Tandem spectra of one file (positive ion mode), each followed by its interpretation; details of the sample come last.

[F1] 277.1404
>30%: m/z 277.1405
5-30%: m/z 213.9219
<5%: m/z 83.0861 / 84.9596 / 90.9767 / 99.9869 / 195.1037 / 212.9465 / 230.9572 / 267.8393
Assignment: The ion is C14H22NaO4+. This ion alone may not settle the call. Retention time: 4.4 min.

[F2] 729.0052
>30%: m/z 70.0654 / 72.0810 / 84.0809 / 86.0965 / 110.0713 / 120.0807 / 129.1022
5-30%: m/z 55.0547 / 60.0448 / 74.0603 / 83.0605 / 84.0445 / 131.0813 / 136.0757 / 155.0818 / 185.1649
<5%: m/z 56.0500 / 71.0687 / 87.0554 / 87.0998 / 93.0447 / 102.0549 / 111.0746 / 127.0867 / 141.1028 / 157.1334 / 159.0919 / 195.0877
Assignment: By mass alone: 155.0818 C7H11N2O2+, 136.0757 C8H10NO+, 131.0813 C5H11N2O2+, 129.1022 C6H13N2O+, 120.0807 C8H10N+, 110.0713 C5H8N3+, 86.0965 C5H12N+, 84.0809 C5H10N+, 84.0445 C4H6NO+, 83.0605 C4H7N2+, 74.0603 C3H8NO+, 72.0810 C4H10N+, 70.0654 C4H8N+, 60.0448 C2H6NO+, 55.0547 C4H7+. Often a marker: 120.0807 (phenylalanine immonium), 110.0713 (histidine immonium), 86.0965 (leucine or isoleucine immonium); isomers are possible. Retention time: 4.4 min.

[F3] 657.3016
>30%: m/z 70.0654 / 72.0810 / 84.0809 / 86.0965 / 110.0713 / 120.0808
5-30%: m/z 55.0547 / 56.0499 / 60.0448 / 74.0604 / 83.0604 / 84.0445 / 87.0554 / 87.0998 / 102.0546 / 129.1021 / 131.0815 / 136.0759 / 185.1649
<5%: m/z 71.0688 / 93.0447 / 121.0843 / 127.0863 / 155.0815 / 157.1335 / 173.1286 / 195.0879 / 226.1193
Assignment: By mass alone: 136.0759 C8H10NO+, 131.0815 C5H11N2O2+, 129.1021 C6H13N2O+, 120.0808 C8H10N+, 110.0713 C5H8N3+, 102.0546 C4H8NO2+, 87.0554 C3H7N2O+, 86.0965 C5H12N+, 84.0809 C5H10N+, 84.0445 C4H6NO+, 83.0604 C4H7N2+, 74.0604 C3H8NO+, 72.0810 C4H10N+, 70.0654 C4H8N+, 60.0448 C2H6NO+, 56.0499 C3H6N+, 55.0547 C4H7+. Often a marker: 120.0808 (phenylalanine immonium), 110.0713 (histidine immonium), 86.0965 (leucine or isoleucine immonium); isomers are possible. Retention time: 4.4 min.

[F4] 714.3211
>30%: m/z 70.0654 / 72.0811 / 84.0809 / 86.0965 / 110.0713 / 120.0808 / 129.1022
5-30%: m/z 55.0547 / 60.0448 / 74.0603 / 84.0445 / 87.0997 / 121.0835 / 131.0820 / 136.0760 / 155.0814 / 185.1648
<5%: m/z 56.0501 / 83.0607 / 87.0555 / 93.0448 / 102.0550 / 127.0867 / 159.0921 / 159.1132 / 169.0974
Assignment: By mass alone: 155.0814 C7H11N2O2+, 136.0760 C8H10NO+, 131.0820 C5H11N2O2+, 129.1022 C6H13N2O+, 120.0808 C8H10N+, 110.0713 C5H8N3+, 86.0965 C5H12N+, 84.0809 C5H10N+, 84.0445 C4H6NO+, 74.0603 C3H8NO+, 72.0811 C4H10N+, 70.0654 C4H8N+, 60.0448 C2H6NO+, 55.0547 C4H7+. Often a marker: 120.0808 (phenylalanine immonium), 110.0713 (histidine immonium), 86.0965 (leucine or isoleucine immonium); isomers are possible. Retention time: 4.4 min.

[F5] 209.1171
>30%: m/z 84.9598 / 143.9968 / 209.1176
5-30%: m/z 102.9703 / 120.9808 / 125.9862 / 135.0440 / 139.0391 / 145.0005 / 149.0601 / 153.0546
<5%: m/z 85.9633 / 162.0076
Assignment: Tentative composition C12H17O3+. This ion alone may not settle the call. Much of the strong signal is not assigned to this ion. Retention time: 4.5 min.

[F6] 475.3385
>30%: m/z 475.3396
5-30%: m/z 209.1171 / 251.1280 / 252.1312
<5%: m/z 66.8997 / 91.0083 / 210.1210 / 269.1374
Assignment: Ion C27H48NaO5+, likely [M+Na]+ of C27H48O5; structure open. Class: Steroids and steroid derivatives. This ion alone may not settle the call. Confidence 0.85. Retention time: 4.5 min.
Fragment ions: m/z 209.1171 C12H17O3+; m/z 251.1280 C14H19O4+; m/z 269.1374 C14H21O5+; m/z 475.3396 C27H48NaO5+ precursor

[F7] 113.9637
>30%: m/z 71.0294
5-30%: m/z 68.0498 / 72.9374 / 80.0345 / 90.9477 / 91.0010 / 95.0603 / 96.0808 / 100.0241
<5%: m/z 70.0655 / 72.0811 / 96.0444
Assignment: Likely iron adduct ion: FeC2H4NO+. This scan alone may not settle the call. Confidence 0.95. Retention time: 4.5 min.

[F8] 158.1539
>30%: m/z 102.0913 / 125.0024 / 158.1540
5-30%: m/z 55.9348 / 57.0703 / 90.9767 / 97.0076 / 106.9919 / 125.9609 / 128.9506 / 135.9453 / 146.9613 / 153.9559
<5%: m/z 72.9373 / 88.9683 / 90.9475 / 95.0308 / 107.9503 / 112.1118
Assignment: Ion C9H20NO+, likely [M+H]+ of C9H19NO; structure open. Retention time: 4.6 min.

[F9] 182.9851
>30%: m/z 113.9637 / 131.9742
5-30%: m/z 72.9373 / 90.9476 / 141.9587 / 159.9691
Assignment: Reads as inorganic or metal-containing ion. Confidence 0.80. Retention time: 4.6 min.

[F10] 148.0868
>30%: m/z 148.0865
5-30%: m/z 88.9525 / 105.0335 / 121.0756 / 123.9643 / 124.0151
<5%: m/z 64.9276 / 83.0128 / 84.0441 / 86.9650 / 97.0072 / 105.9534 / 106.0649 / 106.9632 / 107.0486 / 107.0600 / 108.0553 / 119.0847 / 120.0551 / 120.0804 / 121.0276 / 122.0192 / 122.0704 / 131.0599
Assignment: The ion is C8H10N3+. This ion alone may not settle the call. Retention time: 4.6 min.

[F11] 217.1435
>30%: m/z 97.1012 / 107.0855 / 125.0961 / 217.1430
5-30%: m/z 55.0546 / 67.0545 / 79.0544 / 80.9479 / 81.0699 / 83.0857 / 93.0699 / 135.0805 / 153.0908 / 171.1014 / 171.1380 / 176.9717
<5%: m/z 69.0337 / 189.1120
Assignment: Tentatively azelaic acid monoethyl ester, CCOC(=O)CCCCCCCC(=O)O (C11H20O4, [M+H]+). Confidence 0.54. Retention time: 4.6 min.
Possible structures for C11H20O4 [M+H]+ (probability): azelaic acid monoethyl ester, CCOC(=O)CCCCCCCC(=O)O 0.54; Undecanedioic acid, O=C(O)CCCCCCCCCC(=O)O 0.03; none of these 0.43
Fragment ions: m/z 55.0546 C4H7+; m/z 67.0545 C5H7+; m/z 69.0337 C4H5O+; m/z 79.0544 C6H7+; m/z 81.0699 C6H9+; m/z 83.0857 C6H11+; m/z 93.0699 C7H9+; m/z 97.1012 C7H13+; m/z 107.0855 C8H11+; m/z 125.0961 C8H13O+ (C3H8O3 lost); m/z 135.0805 C9H11O+ (C2H10O3 lost); m/z 153.0908 C9H13O2+ (C2H8O2 lost); m/z 171.1014 C9H15O3+ (C2H6O lost); m/z 171.1380 C10H19O2+ (CH2O2 lost); m/z 217.1430 C11H21O4+ precursor

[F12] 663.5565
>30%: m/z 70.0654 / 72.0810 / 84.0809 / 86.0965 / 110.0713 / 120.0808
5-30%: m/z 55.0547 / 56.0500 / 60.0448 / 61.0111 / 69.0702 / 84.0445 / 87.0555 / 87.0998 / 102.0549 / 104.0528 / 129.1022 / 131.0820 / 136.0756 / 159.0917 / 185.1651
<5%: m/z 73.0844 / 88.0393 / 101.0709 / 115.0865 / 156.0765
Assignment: By mass alone: 159.0917 C10H11N2+, 136.0756 C8H10NO+, 131.0820 C5H11N2O2+, 129.1022 C6H13N2O+, 120.0808 C8H10N+, 110.0713 C5H8N3+, 102.0549 C4H8NO2+, 87.0555 C3H7N2O+, 86.0965 C5H12N+, 84.0809 C5H10N+, 84.0445 C4H6NO+, 72.0810 C4H10N+, 70.0654 C4H8N+, 69.0702 C5H9+, 60.0448 C2H6NO+, 56.0500 C3H6N+, 55.0547 C4H7+. Often a marker: 136.0756 (tyrosine immonium), 120.0808 (phenylalanine immonium), 110.0713 (histidine immonium); isomers are possible. Retention time: 4.6 min.

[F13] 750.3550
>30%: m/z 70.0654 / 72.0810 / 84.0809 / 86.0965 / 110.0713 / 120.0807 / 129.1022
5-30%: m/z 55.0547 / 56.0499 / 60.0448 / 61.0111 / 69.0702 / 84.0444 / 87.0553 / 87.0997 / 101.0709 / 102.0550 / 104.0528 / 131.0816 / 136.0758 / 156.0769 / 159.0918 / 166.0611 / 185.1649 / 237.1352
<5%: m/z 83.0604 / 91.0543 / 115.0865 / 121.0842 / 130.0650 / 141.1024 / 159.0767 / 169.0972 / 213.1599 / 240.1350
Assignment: By mass alone: 159.0918 C10H11N2+, 156.0769 C6H10N3O2+, 136.0758 C8H10NO+, 131.0816 C5H11N2O2+, 129.1022 C6H13N2O+, 120.0807 C8H10N+, 110.0713 C5H8N3+, 102.0550 C4H8NO2+, 101.0709 C4H9N2O+, 87.0553 C3H7N2O+, 86.0965 C5H12N+, 84.0809 C5H10N+, 84.0444 C4H6NO+, 72.0810 C4H10N+, 70.0654 C4H8N+, 69.0702 C5H9+, 60.0448 C2H6NO+, 56.0499 C3H6N+, 55.0547 C4H7+. Often a marker: 136.0758 (tyrosine immonium), 120.0807 (phenylalanine immonium), 110.0713 (histidine immonium); isomers are possible. Retention time: 4.6 min.

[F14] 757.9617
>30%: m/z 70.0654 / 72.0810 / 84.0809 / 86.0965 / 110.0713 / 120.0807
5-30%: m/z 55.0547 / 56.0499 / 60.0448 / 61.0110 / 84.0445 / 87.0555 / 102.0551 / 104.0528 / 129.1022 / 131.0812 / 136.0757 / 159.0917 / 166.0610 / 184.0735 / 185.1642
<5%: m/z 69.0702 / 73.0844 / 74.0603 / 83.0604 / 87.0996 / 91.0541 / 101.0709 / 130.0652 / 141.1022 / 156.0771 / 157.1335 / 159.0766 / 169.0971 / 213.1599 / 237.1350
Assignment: By mass alone: 159.0917 C10H11N2+, 136.0757 C8H10NO+, 131.0812 C5H11N2O2+, 129.1022 C6H13N2O+, 120.0807 C8H10N+, 110.0713 C5H8N3+, 102.0551 C4H8NO2+, 87.0555 C3H7N2O+, 86.0965 C5H12N+, 84.0809 C5H10N+, 84.0445 C4H6NO+, 72.0810 C4H10N+, 70.0654 C4H8N+, 60.0448 C2H6NO+, 56.0499 C3H6N+, 55.0547 C4H7+. Often a marker: 136.0757 (tyrosine immonium), 120.0807 (phenylalanine immonium), 110.0713 (histidine immonium); isomers are possible. Retention time: 4.6 min.

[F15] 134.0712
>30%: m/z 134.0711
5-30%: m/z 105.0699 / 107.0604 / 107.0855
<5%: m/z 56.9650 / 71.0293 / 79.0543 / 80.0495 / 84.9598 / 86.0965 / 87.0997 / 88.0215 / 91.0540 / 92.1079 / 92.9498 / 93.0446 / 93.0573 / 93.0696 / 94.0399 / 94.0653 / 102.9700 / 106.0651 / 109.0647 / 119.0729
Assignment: Tentative composition C7H8N3+. Retention time: 4.6 min.

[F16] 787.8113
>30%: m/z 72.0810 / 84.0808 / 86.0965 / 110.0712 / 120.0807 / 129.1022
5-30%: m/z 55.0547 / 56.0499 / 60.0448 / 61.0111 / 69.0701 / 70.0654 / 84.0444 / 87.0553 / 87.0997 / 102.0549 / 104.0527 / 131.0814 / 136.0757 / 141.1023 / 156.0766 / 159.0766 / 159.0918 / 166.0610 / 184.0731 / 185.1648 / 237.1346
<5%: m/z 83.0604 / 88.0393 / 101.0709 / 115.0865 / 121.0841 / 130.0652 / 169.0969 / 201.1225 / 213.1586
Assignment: By mass alone: 159.0918 C10H11N2+, 159.0766 C6H11N2O3+, 156.0766 C6H10N3O2+, 141.1023 C7H13N2O+, 136.0757 C8H10NO+, 131.0814 C5H11N2O2+, 129.1022 C6H13N2O+, 120.0807 C8H10N+, 110.0712 C5H8N3+, 102.0549 C4H8NO2+, 87.0553 C3H7N2O+, 86.0965 C5H12N+, 84.0808 C5H10N+, 84.0444 C4H6NO+, 72.0810 C4H10N+, 70.0654 C4H8N+, 69.0701 C5H9+, 60.0448 C2H6NO+, 56.0499 C3H6N+, 55.0547 C4H7+. Often a marker: 136.0757 (tyrosine immonium), 120.0807 (phenylalanine immonium), 110.0712 (histidine immonium); isomers are possible. Retention time: 4.6 min.
